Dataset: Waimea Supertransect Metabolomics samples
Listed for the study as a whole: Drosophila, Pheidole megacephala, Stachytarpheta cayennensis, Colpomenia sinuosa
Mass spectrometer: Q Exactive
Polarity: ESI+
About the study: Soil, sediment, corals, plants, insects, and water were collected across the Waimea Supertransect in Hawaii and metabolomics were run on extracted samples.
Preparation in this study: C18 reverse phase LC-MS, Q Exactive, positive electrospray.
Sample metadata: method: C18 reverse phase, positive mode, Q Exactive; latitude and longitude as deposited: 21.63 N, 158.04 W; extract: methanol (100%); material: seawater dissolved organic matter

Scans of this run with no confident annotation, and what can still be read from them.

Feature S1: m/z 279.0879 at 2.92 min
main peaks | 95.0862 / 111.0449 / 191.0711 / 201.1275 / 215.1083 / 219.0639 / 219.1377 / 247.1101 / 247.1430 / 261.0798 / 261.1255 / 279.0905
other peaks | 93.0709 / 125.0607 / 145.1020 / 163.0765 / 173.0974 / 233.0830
Neutral losses: CH2O2 to 233.0830. Low-mass fragments fit 145.1020 C11H13+, 125.0607 C7H9O2+, 111.0449 C6H7O2+, 95.0862 C7H11+, 93.0709 C7H9+.

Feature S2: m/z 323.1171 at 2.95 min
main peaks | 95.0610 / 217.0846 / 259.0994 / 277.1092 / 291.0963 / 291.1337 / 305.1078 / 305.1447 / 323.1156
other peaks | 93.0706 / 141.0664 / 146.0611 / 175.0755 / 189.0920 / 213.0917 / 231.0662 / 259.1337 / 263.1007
Neutral losses: H2O to 305.1078. Low-mass fragments fit 141.0664 C6H9N2O2+, 95.0610 C5H7N2+, 93.0706 C7H9+.

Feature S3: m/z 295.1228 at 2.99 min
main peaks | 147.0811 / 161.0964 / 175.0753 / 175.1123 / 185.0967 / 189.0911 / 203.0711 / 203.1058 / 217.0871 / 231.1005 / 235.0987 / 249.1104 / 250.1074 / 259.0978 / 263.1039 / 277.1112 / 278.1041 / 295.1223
No annotation.

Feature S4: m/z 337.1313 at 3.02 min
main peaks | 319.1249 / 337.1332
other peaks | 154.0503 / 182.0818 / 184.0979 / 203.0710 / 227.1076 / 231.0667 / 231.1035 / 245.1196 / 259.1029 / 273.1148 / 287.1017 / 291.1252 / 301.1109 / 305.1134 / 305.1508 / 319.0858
Neutral losses: 2 H2O to 301.1109.

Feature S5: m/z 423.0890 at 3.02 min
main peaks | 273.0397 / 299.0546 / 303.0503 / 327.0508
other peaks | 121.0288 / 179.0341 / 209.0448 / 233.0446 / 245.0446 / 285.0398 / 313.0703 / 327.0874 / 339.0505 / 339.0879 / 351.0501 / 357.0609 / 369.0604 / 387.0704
Neutral losses: 2 H2O to 387.0704. Formula candidates: C17H20NaO11+ (93% of fragment height).

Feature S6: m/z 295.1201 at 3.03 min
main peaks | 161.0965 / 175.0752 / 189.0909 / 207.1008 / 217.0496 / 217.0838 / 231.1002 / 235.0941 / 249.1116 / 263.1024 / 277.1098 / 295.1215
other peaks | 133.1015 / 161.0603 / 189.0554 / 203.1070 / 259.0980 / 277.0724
Likely calcium adduct ion: CaC12H24O4Na+. Estimated probability 0.55.

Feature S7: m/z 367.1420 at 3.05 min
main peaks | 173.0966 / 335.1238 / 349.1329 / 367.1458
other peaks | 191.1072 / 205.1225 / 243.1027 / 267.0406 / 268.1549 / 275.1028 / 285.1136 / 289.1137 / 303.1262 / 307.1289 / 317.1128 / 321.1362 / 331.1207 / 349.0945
Neutral losses: H2O to 349.1329, CH2O2 + H2O to 303.1262.

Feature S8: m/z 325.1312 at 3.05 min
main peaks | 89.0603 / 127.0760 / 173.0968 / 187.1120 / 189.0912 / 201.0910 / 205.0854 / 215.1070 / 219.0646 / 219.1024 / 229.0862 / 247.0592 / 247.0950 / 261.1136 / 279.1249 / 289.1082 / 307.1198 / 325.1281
Ion formula probably C16H21O7+. Estimated probability 0.79.
Fragment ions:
89.0603 C4H9O2+
127.0760 C7H11O2+
173.0968 C12H13O+
187.1120 C13H15O+
189.0912 C12H13O2+
201.0910 C13H13O2+
215.1070 C14H15O2+
219.1024 C13H15O3+
229.0862 C14H13O3+ loss of C2H8O4
261.1136 C15H17O4+ loss of CH2O2 + H2O
279.1249 C15H19O5+ loss of CH2O2
289.1082 C16H17O5+ loss of 2 H2O
307.1198 C16H19O6+ loss of H2O
325.1281 C16H21O7+ precursor

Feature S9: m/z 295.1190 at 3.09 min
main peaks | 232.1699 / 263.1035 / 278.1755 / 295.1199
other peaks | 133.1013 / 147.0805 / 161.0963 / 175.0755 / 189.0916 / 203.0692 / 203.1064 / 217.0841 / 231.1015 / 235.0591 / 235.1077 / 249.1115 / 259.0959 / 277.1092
Ion formula probably C15H19O6+.

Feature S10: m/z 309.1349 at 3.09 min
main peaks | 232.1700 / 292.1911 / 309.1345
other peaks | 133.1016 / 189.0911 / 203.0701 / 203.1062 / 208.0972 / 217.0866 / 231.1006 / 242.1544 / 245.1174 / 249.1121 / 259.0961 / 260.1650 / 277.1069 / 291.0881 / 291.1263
Ion formula probably C16H21O6+. Much of the strong signal is not assigned to this ion.

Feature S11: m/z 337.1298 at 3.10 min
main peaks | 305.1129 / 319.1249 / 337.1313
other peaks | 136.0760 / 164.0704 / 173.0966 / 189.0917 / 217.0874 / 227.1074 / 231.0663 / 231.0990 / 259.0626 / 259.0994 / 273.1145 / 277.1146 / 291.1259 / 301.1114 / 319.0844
Ion formula probably C17H21O7+. The call may need more than this one scan.

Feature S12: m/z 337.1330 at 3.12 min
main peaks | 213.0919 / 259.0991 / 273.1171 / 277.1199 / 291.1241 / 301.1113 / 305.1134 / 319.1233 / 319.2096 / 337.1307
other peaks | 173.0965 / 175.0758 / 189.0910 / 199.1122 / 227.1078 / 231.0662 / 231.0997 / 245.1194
Neutral losses: H2O to 319.1233, CH2O2 + H2O to 273.1171.

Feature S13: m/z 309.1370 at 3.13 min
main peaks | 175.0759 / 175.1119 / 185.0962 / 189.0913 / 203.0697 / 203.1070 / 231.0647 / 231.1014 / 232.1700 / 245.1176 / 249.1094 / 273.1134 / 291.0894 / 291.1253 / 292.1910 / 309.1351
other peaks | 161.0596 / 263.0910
Likely calcium adduct ion: CaC13H26O4Na+. Estimated probability 0.55.

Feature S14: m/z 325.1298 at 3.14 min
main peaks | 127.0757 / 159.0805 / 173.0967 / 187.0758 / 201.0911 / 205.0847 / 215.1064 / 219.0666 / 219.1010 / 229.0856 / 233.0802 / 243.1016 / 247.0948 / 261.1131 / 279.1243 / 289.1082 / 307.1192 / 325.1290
Ion C16H21O7+, likely [M+H]+ of C16H20O7; structure open. Estimated probability 0.89.
Fragment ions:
127.0757 C7H11O2+
159.0805 C11H11O+
173.0967 C12H13O+
187.0758 C12H11O2+
201.0911 C13H13O2+
219.0666 C12H11O4+
243.1016 C15H15O3+ loss of CH6O4
261.1131 C15H17O4+ loss of CH2O2 + H2O
279.1243 C15H19O5+ loss of CH2O2
289.1082 C16H17O5+ loss of 2 H2O
307.1192 C16H19O6+ loss of H2O
325.1290 C16H21O7+ precursor

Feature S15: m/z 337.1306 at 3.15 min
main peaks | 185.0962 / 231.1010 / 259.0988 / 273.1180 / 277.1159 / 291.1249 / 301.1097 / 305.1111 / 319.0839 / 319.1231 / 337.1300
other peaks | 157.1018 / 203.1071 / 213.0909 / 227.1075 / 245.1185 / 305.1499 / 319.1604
Ion C17H21O7+, likely [M+H]+ of C17H20O7; structure open. Estimated probability 0.76.
Fragment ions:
157.1018 C12H13+
185.0962 C13H13O+
203.1071 C13H15O2+
227.1075 C15H15O2+
245.1185 C15H17O3+ loss of C2H4O4
259.0988 C15H15O4+ loss of C2H6O3
291.1249 C16H19O5+ loss of CH2O2
301.1097 C17H17O5+ loss of 2 H2O
337.1300 C17H21O7+ precursor

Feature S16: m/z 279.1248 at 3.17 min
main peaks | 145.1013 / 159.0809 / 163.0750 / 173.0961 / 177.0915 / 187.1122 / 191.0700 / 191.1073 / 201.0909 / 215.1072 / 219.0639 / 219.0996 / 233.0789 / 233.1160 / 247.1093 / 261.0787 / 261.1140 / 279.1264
Low-mass fragments fit 145.1013 C11H13+.

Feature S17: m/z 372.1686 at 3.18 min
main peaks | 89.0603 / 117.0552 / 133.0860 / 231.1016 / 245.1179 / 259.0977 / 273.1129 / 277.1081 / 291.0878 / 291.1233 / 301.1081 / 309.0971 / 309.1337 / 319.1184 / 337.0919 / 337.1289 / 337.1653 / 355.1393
Low-mass fragments fit 117.0552 C5H9O3+, 89.0603 C4H9O2+.

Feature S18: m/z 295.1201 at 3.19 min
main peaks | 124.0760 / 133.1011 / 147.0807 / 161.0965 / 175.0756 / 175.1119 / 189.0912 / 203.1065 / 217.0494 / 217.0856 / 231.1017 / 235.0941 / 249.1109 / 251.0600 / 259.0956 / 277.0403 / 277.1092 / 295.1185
Likely calcium adduct ion: CaC12H24O4Na+. Estimated probability 0.55.

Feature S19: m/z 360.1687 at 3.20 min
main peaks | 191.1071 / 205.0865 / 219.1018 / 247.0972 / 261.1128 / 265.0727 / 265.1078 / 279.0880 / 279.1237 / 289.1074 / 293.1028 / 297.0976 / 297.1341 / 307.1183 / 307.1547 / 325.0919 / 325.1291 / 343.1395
Unknown.

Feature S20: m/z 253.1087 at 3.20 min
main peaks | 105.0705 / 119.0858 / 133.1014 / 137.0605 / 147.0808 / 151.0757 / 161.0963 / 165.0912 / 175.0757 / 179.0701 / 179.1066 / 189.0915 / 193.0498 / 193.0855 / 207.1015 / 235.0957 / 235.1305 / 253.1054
Low-mass fragments fit 133.1014 C10H13+, 119.0858 C9H11+, 105.0705 C8H9+.

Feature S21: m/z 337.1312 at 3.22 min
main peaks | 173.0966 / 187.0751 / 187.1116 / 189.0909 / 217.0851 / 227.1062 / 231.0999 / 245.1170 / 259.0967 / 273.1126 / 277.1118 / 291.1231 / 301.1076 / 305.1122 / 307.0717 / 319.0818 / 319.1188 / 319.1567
Neutral losses: C2H4O2 to 277.1118.

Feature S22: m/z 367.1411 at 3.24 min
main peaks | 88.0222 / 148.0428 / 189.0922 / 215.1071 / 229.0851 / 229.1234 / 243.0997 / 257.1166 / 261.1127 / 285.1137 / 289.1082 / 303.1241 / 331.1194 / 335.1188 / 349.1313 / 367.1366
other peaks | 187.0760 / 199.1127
Neutral losses: H2O to 349.1313. Formula candidates: C14H24N4NaO4S+ (77% of fragment height).

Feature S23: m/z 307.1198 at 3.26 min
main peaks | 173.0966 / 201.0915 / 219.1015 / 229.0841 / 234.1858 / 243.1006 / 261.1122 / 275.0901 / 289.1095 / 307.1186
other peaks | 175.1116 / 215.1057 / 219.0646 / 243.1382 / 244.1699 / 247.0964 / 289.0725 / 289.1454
Likely calcium adduct ion: CaC13H24O4Na+. Estimated probability 0.55.

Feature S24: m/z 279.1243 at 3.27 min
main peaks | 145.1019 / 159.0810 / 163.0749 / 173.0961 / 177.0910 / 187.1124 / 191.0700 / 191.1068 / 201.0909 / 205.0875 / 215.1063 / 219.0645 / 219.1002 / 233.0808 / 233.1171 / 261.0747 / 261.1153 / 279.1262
Neutral losses: H2O to 261.1153. Low-mass fragments fit 145.1019 C11H13+.

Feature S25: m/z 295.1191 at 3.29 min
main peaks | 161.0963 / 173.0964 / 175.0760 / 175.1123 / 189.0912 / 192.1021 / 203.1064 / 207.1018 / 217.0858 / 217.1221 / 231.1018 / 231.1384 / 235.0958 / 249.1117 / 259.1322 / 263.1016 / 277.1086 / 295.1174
Ion C15H19O6+, likely [M+H]+ of C15H18O6; structure open. Estimated probability 0.89.
Structure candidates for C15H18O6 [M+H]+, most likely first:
Merrilactone A, CC12OC3C4(C)C(=O)OCC4(C)C4(CC1O)OC(=O)CC324, p=0.10
none of these, p=0.90
Fragment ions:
161.0963 C11H13O+
173.0964 C12H13O+
175.0760 C11H11O2+
175.1123 C12H15O+
189.0912 C12H13O2+
207.1018 C12H15O3+ loss of C3H4O3
231.1018 C14H15O3+ loss of CH2O2 + H2O
277.1086 C15H17O5+ loss of H2O
295.1174 C15H19O6+ precursor
